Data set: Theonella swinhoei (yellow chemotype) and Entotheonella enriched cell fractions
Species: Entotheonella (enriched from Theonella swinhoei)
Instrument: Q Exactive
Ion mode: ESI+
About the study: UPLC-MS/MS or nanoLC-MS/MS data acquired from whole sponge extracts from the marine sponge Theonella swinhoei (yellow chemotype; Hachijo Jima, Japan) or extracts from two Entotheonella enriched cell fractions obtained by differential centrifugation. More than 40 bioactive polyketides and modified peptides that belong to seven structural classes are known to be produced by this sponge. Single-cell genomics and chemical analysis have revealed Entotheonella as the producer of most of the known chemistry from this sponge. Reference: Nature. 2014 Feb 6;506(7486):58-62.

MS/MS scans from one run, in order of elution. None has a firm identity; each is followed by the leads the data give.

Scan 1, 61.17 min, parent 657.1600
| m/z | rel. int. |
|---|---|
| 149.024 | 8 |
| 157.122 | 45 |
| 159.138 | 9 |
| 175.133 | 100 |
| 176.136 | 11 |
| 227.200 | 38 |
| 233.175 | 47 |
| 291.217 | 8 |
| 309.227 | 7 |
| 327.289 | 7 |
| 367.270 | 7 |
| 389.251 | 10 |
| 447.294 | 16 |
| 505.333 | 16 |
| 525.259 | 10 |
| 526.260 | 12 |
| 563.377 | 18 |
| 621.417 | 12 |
No confident formula. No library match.

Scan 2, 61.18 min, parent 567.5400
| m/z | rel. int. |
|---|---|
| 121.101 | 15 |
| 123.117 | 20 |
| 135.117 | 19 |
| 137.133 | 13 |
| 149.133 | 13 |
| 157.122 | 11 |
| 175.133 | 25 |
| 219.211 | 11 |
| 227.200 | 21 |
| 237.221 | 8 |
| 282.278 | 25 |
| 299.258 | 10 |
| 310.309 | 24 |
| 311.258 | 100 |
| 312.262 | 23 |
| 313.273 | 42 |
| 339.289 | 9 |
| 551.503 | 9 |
By mass alone: 149.133 C11H17+, 137.133 C10H17+, 135.117 C10H15+, 123.117 C9H15+, 121.101 C9H13+. No confident formula. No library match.

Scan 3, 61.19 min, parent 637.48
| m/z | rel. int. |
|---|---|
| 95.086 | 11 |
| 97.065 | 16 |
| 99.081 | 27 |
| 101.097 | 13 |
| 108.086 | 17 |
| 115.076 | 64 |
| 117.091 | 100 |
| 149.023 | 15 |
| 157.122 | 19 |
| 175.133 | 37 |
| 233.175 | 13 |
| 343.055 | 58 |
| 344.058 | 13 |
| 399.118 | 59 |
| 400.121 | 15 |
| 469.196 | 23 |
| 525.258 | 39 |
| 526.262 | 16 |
By mass alone: 117.091 C6H13O2+, 115.076 C6H11O2+, 101.097 C6H13O+, 99.081 C6H11O+, 97.065 C6H9O+. No confident formula. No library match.

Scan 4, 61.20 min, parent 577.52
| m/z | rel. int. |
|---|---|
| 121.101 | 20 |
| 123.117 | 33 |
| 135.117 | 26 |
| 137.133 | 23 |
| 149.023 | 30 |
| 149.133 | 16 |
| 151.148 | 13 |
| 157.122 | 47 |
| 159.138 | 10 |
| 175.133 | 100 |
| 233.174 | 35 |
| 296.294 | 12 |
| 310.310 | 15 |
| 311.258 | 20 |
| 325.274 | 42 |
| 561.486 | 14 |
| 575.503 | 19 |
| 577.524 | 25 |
By mass alone: 149.133 C11H17+, 137.133 C10H17+, 135.117 C10H15+, 123.117 C9H15+, 121.101 C9H13+. No confident formula. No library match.

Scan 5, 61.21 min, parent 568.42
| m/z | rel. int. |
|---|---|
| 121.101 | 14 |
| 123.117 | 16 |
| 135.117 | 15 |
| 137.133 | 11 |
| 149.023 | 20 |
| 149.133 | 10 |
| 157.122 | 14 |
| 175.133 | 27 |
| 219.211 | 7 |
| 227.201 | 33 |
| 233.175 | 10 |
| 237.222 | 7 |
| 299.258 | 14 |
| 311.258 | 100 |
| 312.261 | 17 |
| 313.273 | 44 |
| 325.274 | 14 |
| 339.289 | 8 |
By mass alone: 149.133 C11H17+, 137.133 C10H17+, 135.117 C10H15+, 123.117 C9H15+, 121.101 C9H13+. No confident formula. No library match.

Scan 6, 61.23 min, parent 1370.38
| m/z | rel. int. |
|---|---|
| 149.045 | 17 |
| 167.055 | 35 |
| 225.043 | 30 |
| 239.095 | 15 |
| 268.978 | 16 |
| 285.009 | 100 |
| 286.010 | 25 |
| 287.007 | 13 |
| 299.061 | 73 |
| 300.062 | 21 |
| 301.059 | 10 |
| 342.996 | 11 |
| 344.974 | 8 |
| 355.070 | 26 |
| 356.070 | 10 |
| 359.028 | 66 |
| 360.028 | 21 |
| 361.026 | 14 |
Likely siloxane background ion.

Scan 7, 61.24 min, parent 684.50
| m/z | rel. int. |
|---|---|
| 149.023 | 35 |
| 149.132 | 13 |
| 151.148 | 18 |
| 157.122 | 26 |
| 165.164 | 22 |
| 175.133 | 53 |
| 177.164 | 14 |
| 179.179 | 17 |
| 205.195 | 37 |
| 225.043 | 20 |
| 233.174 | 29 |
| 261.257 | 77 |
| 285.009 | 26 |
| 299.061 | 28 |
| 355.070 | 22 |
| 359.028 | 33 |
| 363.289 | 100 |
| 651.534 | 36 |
By mass alone: 151.148 C11H19+. No confident formula. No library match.

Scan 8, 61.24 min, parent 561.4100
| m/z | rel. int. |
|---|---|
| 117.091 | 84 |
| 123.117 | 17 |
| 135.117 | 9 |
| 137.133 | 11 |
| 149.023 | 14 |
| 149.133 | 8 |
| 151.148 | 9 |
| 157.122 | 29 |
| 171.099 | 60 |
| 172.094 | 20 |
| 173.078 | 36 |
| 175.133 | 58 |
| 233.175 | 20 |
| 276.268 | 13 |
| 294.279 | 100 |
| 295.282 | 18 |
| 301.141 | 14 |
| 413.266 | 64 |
By mass alone: 149.133 C11H17+, 137.133 C10H17+, 135.117 C10H15+, 123.117 C9H15+, 117.091 C6H13O2+. No confident formula. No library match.

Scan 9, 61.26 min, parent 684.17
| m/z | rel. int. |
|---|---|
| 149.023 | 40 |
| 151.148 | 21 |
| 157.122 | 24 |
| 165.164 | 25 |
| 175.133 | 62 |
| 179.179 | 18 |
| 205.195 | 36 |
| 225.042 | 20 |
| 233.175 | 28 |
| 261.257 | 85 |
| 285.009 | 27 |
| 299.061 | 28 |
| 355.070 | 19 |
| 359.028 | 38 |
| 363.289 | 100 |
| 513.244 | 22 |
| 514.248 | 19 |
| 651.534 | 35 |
No confident formula. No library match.

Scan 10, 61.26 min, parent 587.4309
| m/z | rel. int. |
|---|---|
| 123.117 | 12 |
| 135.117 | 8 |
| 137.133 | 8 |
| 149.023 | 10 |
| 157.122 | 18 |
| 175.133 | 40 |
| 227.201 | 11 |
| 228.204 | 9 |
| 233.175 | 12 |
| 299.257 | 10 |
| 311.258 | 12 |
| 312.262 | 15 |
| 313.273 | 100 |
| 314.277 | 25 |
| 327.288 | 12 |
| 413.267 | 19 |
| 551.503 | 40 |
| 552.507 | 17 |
By mass alone: 137.133 C10H17+, 135.117 C10H15+, 123.117 C9H15+. No confident formula. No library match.

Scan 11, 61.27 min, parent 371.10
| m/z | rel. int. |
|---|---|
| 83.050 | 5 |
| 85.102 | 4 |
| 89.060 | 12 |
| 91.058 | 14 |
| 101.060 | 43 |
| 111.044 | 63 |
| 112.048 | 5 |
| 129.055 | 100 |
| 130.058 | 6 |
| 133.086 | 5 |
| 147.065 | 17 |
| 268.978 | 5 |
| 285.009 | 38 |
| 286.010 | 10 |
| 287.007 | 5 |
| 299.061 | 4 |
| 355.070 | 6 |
By mass alone: 129.055 C6H9O3+, 111.044 C6H7O2+, 101.060 C5H9O2+, 89.060 C4H9O2+. No confident formula. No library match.

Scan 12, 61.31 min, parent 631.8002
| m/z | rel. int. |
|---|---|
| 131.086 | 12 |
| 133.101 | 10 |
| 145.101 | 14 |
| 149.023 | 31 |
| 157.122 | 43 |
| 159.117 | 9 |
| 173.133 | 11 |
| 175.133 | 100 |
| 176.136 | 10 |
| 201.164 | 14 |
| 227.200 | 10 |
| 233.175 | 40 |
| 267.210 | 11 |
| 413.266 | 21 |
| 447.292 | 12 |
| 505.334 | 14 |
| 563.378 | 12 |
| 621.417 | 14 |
By mass alone: 173.133 C13H17+, 159.117 C12H15+, 131.086 C10H11+. No confident formula. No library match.

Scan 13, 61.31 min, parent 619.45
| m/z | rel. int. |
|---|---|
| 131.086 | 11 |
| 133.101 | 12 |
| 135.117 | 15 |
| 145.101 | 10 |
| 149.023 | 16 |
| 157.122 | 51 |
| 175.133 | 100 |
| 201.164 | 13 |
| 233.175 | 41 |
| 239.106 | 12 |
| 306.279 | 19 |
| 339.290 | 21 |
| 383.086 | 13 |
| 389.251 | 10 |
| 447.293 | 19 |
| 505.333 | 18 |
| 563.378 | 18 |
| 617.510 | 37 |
By mass alone: 135.117 C10H15+, 131.086 C10H11+. No confident formula. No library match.

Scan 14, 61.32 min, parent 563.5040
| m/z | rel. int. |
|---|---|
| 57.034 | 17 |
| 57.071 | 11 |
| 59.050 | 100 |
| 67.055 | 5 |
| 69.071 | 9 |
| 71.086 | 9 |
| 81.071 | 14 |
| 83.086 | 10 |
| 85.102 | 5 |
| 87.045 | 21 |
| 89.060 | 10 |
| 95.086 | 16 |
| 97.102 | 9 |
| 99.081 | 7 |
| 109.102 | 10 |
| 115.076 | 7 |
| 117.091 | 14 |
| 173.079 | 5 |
By mass alone: 117.091 C6H13O2+, 95.086 C7H11+, 87.045 C4H7O2+, 81.071 C6H9+, 59.050 C3H7O+. No confident formula. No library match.

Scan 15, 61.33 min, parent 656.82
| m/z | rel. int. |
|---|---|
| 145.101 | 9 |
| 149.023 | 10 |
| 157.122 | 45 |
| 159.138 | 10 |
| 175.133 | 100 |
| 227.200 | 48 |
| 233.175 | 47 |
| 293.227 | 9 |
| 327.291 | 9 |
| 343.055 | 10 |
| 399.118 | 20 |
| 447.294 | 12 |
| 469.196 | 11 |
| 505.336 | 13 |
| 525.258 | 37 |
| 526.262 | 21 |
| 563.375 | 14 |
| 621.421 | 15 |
No confident formula. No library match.
